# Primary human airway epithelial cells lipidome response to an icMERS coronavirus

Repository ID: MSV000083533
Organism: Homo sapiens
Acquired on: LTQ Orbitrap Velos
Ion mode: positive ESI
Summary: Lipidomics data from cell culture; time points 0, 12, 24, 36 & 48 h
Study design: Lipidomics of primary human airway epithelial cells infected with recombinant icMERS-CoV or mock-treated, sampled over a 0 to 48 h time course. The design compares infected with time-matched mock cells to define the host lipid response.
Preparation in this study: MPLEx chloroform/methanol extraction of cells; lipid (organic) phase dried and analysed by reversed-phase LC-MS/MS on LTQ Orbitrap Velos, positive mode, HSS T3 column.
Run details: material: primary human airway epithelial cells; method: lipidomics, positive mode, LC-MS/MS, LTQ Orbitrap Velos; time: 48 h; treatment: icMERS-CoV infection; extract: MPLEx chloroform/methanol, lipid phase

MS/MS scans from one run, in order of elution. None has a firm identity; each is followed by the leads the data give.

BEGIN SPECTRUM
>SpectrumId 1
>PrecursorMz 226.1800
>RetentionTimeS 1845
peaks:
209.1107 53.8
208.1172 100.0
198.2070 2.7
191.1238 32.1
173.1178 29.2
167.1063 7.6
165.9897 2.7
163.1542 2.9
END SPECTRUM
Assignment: Composition C13H24NO2+; not identified further. This scan alone may not settle the call. Much of the strong signal is not assigned to this ion.

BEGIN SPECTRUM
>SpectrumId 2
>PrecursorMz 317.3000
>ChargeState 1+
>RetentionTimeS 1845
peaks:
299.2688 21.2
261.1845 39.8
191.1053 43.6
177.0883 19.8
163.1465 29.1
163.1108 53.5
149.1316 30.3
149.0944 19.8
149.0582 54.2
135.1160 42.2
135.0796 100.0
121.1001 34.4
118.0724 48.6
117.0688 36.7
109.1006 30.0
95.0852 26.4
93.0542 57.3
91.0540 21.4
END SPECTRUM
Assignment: Fragments with one fitting formula: 117.0688 C9H9+, 109.1006 C8H13+, 95.0852 C7H11+, 93.0542 C3H9O3+, 91.0540 C7H7+. Often a marker: 91.0540 (benzyl or tropylium); isomers are possible.

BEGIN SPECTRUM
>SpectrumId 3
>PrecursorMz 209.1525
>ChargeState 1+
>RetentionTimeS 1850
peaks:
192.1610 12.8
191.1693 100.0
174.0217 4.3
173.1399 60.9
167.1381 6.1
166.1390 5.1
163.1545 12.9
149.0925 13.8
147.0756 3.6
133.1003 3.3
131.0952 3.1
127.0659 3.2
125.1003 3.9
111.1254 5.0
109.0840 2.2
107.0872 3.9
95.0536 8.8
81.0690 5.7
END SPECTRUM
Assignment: Composition C13H21O2+; not identified further. Another ion of the same compound would help confirm this. Much of the strong signal is not assigned to this ion.

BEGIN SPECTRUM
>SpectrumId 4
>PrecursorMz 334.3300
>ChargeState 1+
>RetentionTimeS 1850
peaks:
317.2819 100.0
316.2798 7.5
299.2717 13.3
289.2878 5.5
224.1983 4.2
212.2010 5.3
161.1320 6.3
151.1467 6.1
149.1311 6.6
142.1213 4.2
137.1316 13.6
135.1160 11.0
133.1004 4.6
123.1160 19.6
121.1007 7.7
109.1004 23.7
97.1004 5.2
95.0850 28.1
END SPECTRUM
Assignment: Fragments with one fitting formula: 123.1160 C9H15+, 121.1007 C9H13+, 109.1004 C8H13+, 97.1004 C7H13+, 95.0850 C7H11+.

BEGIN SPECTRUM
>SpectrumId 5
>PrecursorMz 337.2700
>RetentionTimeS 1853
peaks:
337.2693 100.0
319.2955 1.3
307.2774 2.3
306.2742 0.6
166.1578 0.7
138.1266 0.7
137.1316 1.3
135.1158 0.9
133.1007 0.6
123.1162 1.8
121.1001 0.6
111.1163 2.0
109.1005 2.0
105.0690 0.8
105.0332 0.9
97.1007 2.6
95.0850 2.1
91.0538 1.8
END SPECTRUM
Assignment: Fragments with one fitting formula: 137.1316 C10H17+, 135.1158 C10H15+, 133.1007 C10H13+, 123.1162 C9H15+, 121.1001 C9H13+, 111.1163 C8H15+, 109.1005 C8H13+, 105.0690 C8H9+, 97.1007 C7H13+, 95.0850 C7H11+, 91.0538 C7H7+. Often a marker: 91.0538 (benzyl or tropylium); isomers are possible.

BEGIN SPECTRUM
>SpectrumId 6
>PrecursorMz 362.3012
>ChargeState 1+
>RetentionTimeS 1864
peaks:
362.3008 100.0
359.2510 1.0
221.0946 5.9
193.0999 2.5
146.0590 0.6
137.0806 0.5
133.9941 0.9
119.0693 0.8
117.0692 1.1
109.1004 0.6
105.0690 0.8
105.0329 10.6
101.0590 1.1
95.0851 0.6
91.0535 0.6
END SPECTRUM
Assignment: Fragments with one fitting formula: 119.0693 C5H11O3+, 117.0692 C9H9+, 109.1004 C8H13+, 105.0690 C8H9+, 95.0851 C7H11+, 91.0535 C7H7+.

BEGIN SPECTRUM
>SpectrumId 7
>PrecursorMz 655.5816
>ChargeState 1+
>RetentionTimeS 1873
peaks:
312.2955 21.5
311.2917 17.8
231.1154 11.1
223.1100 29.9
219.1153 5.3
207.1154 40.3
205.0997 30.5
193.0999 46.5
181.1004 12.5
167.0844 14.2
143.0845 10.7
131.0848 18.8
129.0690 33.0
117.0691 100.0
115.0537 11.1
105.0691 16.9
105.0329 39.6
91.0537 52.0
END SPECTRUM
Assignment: Candidate ion formulas, none certain: C40H79O6+ (93% of fragment height). If right, neutral C40H78O6, [M+H]+. Assuming C40H79O6+: assigned ions: 311.2917 C20H39O2+, 181.1004 C14H13+, 167.0844 C13H11+, 143.0845 C11H11+, 131.0848 C10H11+, 129.0690 C10H9+, 117.0691 C9H9+, 115.0537 C9H7+, 105.0691 C8H9+, 105.0329 C7H5O+, 91.0537 C7H7+.

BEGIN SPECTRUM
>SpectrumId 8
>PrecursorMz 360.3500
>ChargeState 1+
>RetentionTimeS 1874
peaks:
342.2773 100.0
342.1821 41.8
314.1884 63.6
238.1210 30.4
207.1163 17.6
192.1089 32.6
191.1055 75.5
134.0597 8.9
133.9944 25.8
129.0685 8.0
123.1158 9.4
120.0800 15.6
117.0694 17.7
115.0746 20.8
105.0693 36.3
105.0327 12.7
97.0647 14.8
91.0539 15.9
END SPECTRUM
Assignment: Fragments with one fitting formula: 129.0685 C10H9+, 123.1158 C9H15+, 120.0800 C8H10N+, 117.0694 C9H9+, 105.0693 C8H9+, 97.0647 C6H9O+, 91.0539 C7H7+. Often a marker: 120.0800 (phenylalanine immonium), 91.0539 (benzyl or tropylium); isomers are possible.

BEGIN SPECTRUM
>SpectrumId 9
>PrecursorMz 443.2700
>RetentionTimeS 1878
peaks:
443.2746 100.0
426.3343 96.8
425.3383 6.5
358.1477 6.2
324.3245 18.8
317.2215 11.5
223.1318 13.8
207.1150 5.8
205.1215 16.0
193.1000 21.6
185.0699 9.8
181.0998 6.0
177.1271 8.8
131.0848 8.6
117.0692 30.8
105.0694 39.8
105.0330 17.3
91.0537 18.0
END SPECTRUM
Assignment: Fragments with one fitting formula: 131.0848 C10H11+, 117.0692 C9H9+, 105.0694 C8H9+, 91.0537 C7H7+. Often a marker: 91.0537 (benzyl or tropylium); isomers are possible.

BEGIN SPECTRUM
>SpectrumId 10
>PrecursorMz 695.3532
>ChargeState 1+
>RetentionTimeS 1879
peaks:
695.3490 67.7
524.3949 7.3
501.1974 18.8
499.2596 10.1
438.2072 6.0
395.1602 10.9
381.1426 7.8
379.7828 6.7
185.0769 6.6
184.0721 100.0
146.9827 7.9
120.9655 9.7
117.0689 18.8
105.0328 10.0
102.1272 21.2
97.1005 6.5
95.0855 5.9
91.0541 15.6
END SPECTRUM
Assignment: Fragments with one fitting formula: 117.0689 C9H9+, 102.1272 C6H16N+, 97.1005 C7H13+, 95.0855 C7H11+, 91.0541 C7H7+. Often a marker: 91.0541 (benzyl or tropylium); isomers are possible.

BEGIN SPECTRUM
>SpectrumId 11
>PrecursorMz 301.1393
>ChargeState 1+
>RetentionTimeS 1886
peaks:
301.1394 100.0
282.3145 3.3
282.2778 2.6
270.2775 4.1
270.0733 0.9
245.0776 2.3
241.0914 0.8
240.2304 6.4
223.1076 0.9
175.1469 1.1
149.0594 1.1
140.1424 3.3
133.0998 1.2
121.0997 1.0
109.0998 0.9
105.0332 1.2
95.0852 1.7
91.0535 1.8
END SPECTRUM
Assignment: Best ion formula, uncertain: C16H22NaO4+. This scan alone may not settle the call.

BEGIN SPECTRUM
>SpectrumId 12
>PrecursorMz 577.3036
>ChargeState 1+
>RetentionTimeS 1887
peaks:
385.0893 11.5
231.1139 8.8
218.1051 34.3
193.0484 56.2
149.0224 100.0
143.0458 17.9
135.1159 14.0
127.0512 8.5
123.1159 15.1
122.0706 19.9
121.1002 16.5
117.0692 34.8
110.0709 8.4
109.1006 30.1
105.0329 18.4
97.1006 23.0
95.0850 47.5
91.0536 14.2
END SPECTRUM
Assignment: Fragments with one fitting formula: 135.1159 C10H15+, 123.1159 C9H15+, 121.1002 C9H13+, 117.0692 C9H9+, 109.1006 C8H13+, 97.1006 C7H13+, 95.0850 C7H11+, 91.0536 C7H7+.

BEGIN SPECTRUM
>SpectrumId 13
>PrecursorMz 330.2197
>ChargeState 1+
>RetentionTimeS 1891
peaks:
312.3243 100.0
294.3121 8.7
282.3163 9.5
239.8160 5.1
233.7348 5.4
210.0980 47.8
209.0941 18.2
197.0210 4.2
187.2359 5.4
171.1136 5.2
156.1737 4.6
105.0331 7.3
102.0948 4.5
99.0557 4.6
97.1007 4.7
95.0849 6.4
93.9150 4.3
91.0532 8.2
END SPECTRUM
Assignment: Fragments with one fitting formula: 95.0849 C7H11+, 91.0532 C7H7+.

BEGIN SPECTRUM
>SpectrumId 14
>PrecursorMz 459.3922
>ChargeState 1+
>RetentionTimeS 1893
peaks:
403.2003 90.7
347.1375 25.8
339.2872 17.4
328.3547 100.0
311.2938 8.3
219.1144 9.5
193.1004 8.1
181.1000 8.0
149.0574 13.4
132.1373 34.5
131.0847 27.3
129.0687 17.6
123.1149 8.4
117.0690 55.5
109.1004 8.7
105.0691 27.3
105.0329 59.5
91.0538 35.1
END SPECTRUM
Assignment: Fragments with one fitting formula: 132.1373 C7H18NO+, 131.0847 C10H11+, 129.0687 C10H9+, 117.0690 C9H9+, 109.1004 C8H13+, 105.0691 C8H9+, 91.0538 C7H7+. Often a marker: 91.0538 (benzyl or tropylium); isomers are possible.

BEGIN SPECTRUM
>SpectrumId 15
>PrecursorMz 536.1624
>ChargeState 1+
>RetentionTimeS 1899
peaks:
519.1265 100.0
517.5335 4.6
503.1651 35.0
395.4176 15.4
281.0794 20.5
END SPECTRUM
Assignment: Likely siloxane background ion. This scan alone may not settle the call. (p = 0.93)

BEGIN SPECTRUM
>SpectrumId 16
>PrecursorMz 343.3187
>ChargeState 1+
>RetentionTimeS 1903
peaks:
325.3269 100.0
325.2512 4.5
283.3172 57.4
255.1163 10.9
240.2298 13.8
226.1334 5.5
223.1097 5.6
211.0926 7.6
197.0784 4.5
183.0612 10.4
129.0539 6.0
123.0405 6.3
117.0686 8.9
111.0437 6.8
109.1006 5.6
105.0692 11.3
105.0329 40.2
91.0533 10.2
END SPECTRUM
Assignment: Composition C21H43O3+; not identified further. This scan alone may not settle the call.

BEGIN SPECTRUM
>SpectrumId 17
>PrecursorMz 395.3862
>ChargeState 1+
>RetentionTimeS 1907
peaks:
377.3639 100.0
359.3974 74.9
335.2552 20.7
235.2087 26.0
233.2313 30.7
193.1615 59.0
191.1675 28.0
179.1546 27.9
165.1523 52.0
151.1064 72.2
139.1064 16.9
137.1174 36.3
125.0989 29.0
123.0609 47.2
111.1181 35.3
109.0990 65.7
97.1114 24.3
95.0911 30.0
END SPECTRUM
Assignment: Composition C26H51O2+; not identified further. This scan alone may not settle the call. Much of the strong signal is not assigned to this ion.

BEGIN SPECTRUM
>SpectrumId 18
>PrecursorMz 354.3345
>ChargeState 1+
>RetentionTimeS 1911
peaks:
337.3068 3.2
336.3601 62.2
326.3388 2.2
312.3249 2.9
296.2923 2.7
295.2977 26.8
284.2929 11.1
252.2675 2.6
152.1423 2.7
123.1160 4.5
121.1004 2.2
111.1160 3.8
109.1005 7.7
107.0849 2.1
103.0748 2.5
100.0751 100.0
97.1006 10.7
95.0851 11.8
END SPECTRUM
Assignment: Best ion formula, uncertain: C22H44NO2+. (p = 0.62).
Peak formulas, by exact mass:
- m/z 295.2977 C20H39O+ (loss of C2H5NO)
- m/z 284.2929 C18H38NO+ (loss of C4H6O)
- m/z 123.1160 C9H15+
- m/z 109.1005 C8H13+
- m/z 100.0751 C5H10NO+
- m/z 97.1006 C7H13+
- m/z 95.0851 C7H11+

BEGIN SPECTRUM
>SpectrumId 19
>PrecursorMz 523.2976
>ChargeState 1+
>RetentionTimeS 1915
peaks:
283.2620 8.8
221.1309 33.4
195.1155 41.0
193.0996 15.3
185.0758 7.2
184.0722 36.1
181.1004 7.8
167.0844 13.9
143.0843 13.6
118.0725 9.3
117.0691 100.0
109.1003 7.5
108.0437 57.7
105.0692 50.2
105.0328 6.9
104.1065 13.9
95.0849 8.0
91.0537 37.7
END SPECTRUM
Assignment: Fragments with one fitting formula: 143.0843 C11H11+, 117.0691 C9H9+, 109.1003 C8H13+, 105.0692 C8H9+, 104.1065 C5H14NO+, 95.0849 C7H11+, 91.0537 C7H7+. Often a marker: 91.0537 (benzyl or tropylium); isomers are possible. Candidate ion formulas, none certain: C27H43N2O8+ (94% of fragment height).

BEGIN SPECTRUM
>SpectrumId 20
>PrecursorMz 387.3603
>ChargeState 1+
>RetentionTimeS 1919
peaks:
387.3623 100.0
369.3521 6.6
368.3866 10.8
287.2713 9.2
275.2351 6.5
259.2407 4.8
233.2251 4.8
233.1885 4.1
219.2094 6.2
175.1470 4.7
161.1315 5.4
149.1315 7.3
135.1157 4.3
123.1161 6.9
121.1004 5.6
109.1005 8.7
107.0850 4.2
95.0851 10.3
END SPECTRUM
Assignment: Likely formula C27H46O ([M+H]+, ion C27H47O+). Likely class: Steroids and steroid derivatives. (p = 0.85).
Peak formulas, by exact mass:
- m/z 387.3623 precursor
- m/z 287.2713 C21H35+ (loss of C6H12O)
- m/z 275.2351 C19H31O+ (loss of C8H16)
- m/z 259.2407 C19H31+ (loss of C8H16O)
- m/z 233.2251 C17H29+ (loss of C10H18O)
- m/z 233.1885 C16H25O+ (loss of C11H22)
- m/z 219.2094 C16H27+ (loss of C11H20O)
- m/z 175.1470 C13H19+
- m/z 161.1315 C12H17+
- m/z 149.1315 C11H17+
- m/z 135.1157 C10H15+
- m/z 123.1161 C9H15+
- m/z 121.1004 C9H13+
- m/z 109.1005 C8H13+
- m/z 107.0850 C8H11+
- m/z 95.0851 C7H11+
Structure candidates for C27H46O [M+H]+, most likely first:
- CC(C)CCCC(C)C1CCC2C3CCC4CC(O)CCC4(C)C3=CCC12C: 0.11
- other: 0.89

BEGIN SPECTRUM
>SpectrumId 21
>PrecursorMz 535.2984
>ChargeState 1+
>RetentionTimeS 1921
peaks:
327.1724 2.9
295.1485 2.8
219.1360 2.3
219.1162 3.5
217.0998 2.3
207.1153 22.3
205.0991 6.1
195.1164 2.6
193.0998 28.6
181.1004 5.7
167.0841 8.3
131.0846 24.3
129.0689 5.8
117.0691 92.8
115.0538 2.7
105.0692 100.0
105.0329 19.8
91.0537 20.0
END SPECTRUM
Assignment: Fragments with one fitting formula: 131.0846 C10H11+, 129.0689 C10H9+, 117.0691 C9H9+, 105.0692 C8H9+, 91.0537 C7H7+. Often a marker: 91.0537 (benzyl or tropylium); isomers are possible. Candidate ion formulas, none certain: C28H43N2O8+ (100% of fragment height).

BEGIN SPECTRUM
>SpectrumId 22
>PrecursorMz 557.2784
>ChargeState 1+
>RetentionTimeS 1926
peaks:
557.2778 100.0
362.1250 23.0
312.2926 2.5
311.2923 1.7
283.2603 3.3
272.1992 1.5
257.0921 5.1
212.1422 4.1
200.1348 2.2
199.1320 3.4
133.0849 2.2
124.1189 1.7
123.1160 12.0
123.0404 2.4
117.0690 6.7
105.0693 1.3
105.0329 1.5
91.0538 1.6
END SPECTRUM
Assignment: Fragments with one fitting formula: 123.1160 C9H15+, 117.0690 C9H9+, 105.0693 C8H9+, 91.0538 C7H7+.

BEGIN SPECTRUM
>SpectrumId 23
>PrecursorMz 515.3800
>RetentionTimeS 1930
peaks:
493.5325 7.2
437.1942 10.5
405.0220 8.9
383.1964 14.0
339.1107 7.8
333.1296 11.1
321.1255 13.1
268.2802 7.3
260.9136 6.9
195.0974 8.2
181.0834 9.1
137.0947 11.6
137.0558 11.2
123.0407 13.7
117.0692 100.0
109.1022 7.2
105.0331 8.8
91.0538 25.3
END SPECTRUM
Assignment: Candidate ion formulas, none certain: C27H57NaO5P+ (51% of fragment height). If right, neutral C27H57O5P, [M+Na]+. Assuming C27H57NaO5P+: fragments: 137.0947 C9H13O+, 117.0692 C9H9+, 105.0331 C7H5O+, 91.0538 C7H7+.

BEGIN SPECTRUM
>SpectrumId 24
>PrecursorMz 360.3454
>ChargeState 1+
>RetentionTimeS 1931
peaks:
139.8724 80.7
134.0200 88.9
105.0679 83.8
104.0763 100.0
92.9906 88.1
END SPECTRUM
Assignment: Best ion formula, uncertain: C21H46NO3+.

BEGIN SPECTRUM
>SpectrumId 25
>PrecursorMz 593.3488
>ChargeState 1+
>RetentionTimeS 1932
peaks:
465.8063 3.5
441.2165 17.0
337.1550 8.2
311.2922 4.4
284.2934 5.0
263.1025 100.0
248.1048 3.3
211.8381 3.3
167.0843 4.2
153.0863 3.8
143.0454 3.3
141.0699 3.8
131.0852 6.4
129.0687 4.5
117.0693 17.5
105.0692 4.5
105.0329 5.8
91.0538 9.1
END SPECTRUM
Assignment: Fragments with one fitting formula: 131.0852 C10H11+, 117.0693 C9H9+, 91.0538 C7H7+.
